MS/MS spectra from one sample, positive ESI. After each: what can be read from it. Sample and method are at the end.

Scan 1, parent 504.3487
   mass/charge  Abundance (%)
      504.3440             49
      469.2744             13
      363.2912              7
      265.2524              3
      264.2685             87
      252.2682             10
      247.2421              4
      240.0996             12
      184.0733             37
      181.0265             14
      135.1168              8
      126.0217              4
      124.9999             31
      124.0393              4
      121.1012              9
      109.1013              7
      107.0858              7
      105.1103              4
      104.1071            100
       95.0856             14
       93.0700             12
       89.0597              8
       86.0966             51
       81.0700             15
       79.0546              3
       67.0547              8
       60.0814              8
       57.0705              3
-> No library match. No confident formula. Small ions: 135.1168 C10H15+, 121.1012 C9H13+, 109.1013 C8H13+, 107.0858 C8H11+, 104.1071 C5H14NO+, 95.0856 C7H11+, 93.0700 C7H9+, 89.0597 C4H9O2+, 86.0966 C5H12N+, 81.0700 C6H9+, 67.0547 C5H7+, 60.0814 C3H10N+. Commonly read as 104.1071 (choline), though other structures fit. RT 5.1 min.

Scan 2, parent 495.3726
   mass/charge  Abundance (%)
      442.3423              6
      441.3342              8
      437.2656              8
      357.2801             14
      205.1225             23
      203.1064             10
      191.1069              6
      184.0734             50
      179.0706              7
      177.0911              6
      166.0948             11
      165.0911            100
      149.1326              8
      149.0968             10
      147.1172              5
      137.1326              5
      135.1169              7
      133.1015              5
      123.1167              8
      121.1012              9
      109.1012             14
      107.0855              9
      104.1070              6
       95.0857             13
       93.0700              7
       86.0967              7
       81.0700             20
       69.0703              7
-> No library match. No confident formula. Small ions: 149.1326 C11H17+, 149.0968 C10H13O+, 147.1172 C11H15+, 135.1169 C10H15+, 133.1015 C10H13+, 123.1167 C9H15+, 121.1012 C9H13+, 109.1012 C8H13+, 107.0855 C8H11+, 104.1070 C5H14NO+, 95.0857 C7H11+, 93.0700 C7H9+, 86.0967 C5H12N+, 81.0700 C6H9+, 69.0703 C5H9+. RT 4.9 min.

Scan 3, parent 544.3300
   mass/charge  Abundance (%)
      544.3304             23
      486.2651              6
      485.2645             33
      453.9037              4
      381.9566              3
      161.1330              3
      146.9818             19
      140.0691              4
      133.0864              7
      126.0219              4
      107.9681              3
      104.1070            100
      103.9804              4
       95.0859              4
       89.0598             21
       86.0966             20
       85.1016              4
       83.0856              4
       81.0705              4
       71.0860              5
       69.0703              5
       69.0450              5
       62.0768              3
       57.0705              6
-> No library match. No confident formula. Small ions: 104.1070 C5H14NO+, 89.0598 C4H9O2+, 86.0966 C5H12N+, 71.0860 C5H11+, 69.0703 C5H9+, 57.0705 C4H9+. Commonly read as 104.1070 (choline), 89.0598 (polyethylene glycol unit), 86.0966 (leucine or isoleucine immonium), though other structures fit. RT 5.3 min.

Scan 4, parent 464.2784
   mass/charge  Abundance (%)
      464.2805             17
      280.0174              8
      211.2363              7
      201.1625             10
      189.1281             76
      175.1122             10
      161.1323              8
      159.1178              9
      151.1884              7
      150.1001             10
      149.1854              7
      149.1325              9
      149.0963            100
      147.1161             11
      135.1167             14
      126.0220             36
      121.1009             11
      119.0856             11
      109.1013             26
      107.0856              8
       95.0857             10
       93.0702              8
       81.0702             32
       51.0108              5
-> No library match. Candidate ion formulas, none certain: C22H43NO7P+ 0.24. Small ions: 161.1323 C12H17+, 159.1178 C12H15+, 149.1325 C11H17+, 135.1167 C10H15+, 121.1009 C9H13+, 119.0856 C9H11+, 109.1013 C8H13+, 107.0856 C8H11+, 95.0857 C7H11+, 93.0702 C7H9+, 81.0702 C6H9+. RT 4.8 min.

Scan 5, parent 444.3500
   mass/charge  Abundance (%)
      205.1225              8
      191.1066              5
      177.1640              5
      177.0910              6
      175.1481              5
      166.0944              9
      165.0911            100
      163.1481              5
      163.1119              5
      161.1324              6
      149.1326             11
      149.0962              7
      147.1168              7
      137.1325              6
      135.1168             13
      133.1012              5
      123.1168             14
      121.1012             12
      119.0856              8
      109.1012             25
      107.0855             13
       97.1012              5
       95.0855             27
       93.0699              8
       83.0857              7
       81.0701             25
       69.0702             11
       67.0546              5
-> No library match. Candidate ion formulas, none certain: C25H50NO3S+ 0.55; C28H46NO3+ 0.21. If right, neutral C25H49NO3S, [M+H]+. If C25H50NO3S+: fragment formulas: 205.1225 C13H17O2+, 191.1066 C12H15O2+, 177.1640 C13H21+, 177.0910 C11H13O2+, 175.1481 C13H19+, 165.0911 C10H13O2+, 163.1481 C12H19+, 163.1119 C11H15O+, 161.1324 C12H17+, 149.1326 C11H17+, 149.0962 C10H13O+, 147.1168 C11H15+, 137.1325 C10H17+, 135.1168 C10H15+, 133.1012 C10H13+, 123.1168 C9H15+, 121.1012 C9H13+, 119.0856 C9H11+, 109.1012 C8H13+, 107.0855 C8H11+, 97.1012 C7H13+, 95.0855 C7H11+, 93.0699 C7H9+, 83.0857 C6H11+, 81.0701 C6H9+, 69.0702 C5H9+, 67.0546 C5H7+. RT 5.6 min.

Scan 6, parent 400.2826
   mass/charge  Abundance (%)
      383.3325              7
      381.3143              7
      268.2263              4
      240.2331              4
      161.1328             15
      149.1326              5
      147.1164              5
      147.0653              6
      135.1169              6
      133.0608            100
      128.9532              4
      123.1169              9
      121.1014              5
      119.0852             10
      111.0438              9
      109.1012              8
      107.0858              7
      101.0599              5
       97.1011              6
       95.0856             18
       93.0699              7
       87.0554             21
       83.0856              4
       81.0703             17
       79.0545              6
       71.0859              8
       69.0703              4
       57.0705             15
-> Ion C20H38N3O5+, likely [M+H]+ of C20H37N3O5; structure open. Estimated probability 0.77. RT 5.0 min.
Annotated peaks: 57.0705 C4H9+; 69.0703 C5H9+; 71.0859 C5H11+; 79.0545 C6H7+; 81.0703 C6H9+; 83.0856 C6H11+; 87.0554 C3H7N2O+; 93.0699 C7H9+; 95.0856 C7H11+; 97.1011 C7H13+; 101.0599 C5H9O2+; 107.0858 C8H11+; 109.1012 C8H13+; 111.0438 C6H7O2+; 119.0852 C9H11+; 121.1014 C9H13+; 123.1169 C9H15+; 133.0608 C4H9N2O3+; 135.1169 C10H15+; 147.0653 C6H11O4+; 147.1164 C11H15+; 149.1326 C11H17+; 161.1328 C12H17+; 240.2331 C15H30NO+; 268.2263 C16H30NO2+

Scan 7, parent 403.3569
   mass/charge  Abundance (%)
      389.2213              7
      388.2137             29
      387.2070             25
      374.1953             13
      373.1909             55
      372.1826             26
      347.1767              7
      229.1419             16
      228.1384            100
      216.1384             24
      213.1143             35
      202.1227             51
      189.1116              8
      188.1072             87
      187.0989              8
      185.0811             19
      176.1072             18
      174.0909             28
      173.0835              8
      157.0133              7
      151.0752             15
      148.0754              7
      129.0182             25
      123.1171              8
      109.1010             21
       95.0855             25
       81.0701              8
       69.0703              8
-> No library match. No confident formula. Small ions: 123.1171 C9H15+, 109.1010 C8H13+, 95.0855 C7H11+, 81.0701 C6H9+, 69.0703 C5H9+. RT 5.5 min.

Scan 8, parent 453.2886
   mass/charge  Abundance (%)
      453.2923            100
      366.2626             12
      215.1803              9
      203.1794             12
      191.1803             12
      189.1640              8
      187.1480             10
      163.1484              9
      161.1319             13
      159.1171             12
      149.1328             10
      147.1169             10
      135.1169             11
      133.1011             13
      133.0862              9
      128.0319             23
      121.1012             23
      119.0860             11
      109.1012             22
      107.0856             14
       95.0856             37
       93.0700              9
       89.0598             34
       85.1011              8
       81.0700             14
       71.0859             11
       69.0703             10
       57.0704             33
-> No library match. No confident formula. Small ions: 163.1484 C12H19+, 161.1319 C12H17+, 159.1171 C12H15+, 149.1328 C11H17+, 147.1169 C11H15+, 135.1169 C10H15+, 133.1011 C10H13+, 121.1012 C9H13+, 119.0860 C9H11+, 109.1012 C8H13+, 107.0856 C8H11+, 95.0856 C7H11+, 93.0700 C7H9+, 89.0598 C4H9O2+, 85.1011 C6H13+, 81.0700 C6H9+, 71.0859 C5H11+, 69.0703 C5H9+, 57.0704 C4H9+. Commonly read as 89.0598 (polyethylene glycol unit), though other structures fit. RT 5.2 min.

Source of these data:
Organism or sample type: Mus musculus
Acquired on: Q Exactive
Preparation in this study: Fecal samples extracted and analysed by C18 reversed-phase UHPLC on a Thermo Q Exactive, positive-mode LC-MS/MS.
Method: C18 RP UHPLC, Q Exactive, positive mode
Time: before sleep disruption
Latitude and longitude as deposited: 42.06 N, 87.67 W
Material: feces
Medium: high-fat diet
Strain: C57BL/6N
Treatment: control (no sleep disruption)
Title: ONR MouseStudy
